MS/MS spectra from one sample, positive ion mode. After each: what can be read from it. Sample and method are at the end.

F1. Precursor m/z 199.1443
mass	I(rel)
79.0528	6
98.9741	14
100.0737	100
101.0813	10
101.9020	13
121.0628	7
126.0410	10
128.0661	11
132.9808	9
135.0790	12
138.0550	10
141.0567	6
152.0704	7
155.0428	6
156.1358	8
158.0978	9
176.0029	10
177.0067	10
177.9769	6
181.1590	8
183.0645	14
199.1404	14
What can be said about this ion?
Tentative composition C10H19N2O2+. Another ion of the same compound would help confirm this. Much of the strong signal is not assigned to this ion. tR 0.6 min.

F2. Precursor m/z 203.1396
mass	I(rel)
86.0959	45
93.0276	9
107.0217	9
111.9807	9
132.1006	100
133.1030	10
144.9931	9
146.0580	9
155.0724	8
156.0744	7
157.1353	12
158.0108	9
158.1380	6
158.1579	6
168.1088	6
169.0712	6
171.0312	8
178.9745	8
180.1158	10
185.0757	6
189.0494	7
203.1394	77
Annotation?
Composition C9H19N2O3+; not identified further. tR 0.6 min.

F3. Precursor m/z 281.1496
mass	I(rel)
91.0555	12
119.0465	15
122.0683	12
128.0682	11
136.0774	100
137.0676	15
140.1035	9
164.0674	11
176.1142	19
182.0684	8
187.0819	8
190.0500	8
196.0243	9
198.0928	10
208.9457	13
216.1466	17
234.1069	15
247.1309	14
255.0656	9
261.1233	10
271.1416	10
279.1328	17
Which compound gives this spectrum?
Ion C14H21N2O4+, likely [M+H]+ of C14H20N2O4; structure open. tR 0.7 min.

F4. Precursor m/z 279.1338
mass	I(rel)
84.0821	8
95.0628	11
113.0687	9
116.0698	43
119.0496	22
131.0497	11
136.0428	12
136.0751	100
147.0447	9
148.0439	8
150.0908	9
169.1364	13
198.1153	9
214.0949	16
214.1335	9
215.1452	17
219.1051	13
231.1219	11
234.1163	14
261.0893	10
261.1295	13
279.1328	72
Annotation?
Tentatively tyrosyl-proline, NC(Cc1ccc(O)cc1)C(=O)N1CCCC1C(=O)O or a related isomer (C14H18N2O4, [M+H]+). tR 0.7 min.
Possible structures for C14H18N2O4 [M+H]+ (probability): tyrosyl-proline, NC(Cc1ccc(O)cc1)C(=O)N1CCCC1C(=O)O (26%); other (74%)
Annotated peaks: m/z 116.0698 C5H10NO2+; m/z 119.0496 C8H7O+; m/z 131.0497 C9H7O+; m/z 136.0751 C8H10NO+; m/z 147.0447 C9H7O2+; m/z 150.0908 C9H12NO+; m/z 214.0949 C9H14N2O4+•; m/z 279.1328 C14H19N2O4+ precursor

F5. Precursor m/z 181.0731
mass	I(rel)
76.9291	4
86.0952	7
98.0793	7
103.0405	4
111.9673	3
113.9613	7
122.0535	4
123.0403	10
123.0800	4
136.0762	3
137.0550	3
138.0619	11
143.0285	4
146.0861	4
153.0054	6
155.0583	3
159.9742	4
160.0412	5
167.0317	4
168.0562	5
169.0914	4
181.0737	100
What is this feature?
Small ions: 136.0762 C8H10NO+, 86.0952 C5H12N+. tR 0.7 min.

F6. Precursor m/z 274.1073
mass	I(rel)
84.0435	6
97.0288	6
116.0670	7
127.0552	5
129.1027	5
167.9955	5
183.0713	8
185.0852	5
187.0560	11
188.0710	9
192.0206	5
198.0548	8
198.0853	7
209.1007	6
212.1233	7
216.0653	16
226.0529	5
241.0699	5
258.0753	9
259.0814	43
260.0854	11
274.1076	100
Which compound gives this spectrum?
Ion C15H16NO4+, likely [M+H]+ of C15H15NO4; structure open. tR 0.7 min.

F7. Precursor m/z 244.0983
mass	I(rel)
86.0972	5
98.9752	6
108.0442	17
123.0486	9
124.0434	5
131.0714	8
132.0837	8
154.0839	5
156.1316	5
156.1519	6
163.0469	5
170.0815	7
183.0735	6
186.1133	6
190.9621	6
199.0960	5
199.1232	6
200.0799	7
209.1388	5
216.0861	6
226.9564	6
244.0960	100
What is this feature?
Tentative composition C14H14NO3+. This scan alone may not settle the call. tR 0.7 min.

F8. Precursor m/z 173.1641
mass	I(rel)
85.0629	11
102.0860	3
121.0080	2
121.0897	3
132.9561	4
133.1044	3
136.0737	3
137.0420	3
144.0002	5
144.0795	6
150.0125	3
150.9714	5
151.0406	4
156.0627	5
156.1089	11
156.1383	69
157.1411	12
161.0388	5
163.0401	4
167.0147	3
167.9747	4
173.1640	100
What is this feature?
Ion C9H21N2O+, likely [M+H]+ of C9H20N2O; structure open. This scan alone may not settle the call. tR 0.7 min.
Annotated peaks: m/z 156.1383 C9H18NO+; m/z 173.1640 C9H21N2O+ precursor

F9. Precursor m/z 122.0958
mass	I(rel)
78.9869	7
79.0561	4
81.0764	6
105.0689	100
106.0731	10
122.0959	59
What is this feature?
Tentative composition C8H12N+. The call may need more than this one scan. tR 0.7 min.
Annotated peaks: m/z 105.0689 C8H9+; m/z 122.0959 C8H12N+ precursor

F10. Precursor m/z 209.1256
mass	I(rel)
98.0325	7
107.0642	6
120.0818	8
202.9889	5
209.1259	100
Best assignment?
Composition C9H18N2NaO2+; not identified further. Another ion of the same compound would help confirm this. tR 0.8 min.

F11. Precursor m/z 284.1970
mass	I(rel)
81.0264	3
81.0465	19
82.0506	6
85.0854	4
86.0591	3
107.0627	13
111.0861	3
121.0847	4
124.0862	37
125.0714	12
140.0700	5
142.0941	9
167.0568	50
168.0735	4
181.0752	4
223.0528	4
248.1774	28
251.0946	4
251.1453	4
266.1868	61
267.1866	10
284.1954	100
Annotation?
Ion C14H26N3O3+, likely [M+H]+ of C14H25N3O3; structure open. tR 0.8 min.
Possible structures for C14H25N3O3 [M+H]+ (probability): CCC(O)CCCCC(=O)NC(CO)Cc1cnc[nH]1 (in silico) (12%); O=C(CCCCCCCO)NC(CO)Cc1cnc[nH]1 (in silico) (4%); other (84%)
Annotated peaks: m/z 86.0591 C4H8NO+; m/z 124.0862 C6H10N3+; m/z 125.0714 C6H9N2O+; m/z 140.0700 C7H10NO2+; m/z 167.0568 C8H9NO3+•; m/z 266.1868 C14H24N3O2+; m/z 284.1954 C14H26N3O3+ precursor

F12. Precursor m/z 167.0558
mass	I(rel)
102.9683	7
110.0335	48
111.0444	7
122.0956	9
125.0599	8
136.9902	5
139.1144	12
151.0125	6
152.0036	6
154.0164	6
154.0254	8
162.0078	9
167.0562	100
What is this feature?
Tentative composition C6H7N4O2+. This scan alone may not settle the call. tR 0.9 min.

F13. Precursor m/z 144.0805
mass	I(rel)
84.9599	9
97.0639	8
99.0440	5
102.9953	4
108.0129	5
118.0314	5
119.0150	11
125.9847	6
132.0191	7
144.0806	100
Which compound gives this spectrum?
Tentative composition C10H10N+. This scan alone may not settle the call. tR 1.2 min.

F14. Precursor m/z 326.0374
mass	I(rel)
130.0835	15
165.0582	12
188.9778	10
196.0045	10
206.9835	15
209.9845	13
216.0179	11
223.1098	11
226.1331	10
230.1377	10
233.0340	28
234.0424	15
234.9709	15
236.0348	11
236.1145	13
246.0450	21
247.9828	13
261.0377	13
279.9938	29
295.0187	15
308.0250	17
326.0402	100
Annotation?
Neutral losses: H2O to 308.0250, C2H6O to 279.9938. tR 1.4 min.

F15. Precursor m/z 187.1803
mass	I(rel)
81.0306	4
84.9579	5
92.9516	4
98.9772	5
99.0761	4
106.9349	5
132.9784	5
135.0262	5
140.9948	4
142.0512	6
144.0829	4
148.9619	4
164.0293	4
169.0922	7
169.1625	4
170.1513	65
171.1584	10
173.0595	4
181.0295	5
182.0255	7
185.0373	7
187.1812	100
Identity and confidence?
Ion C10H23N2O+, likely [M+H]+ of C10H22N2O; structure open. tR 1.8 min.
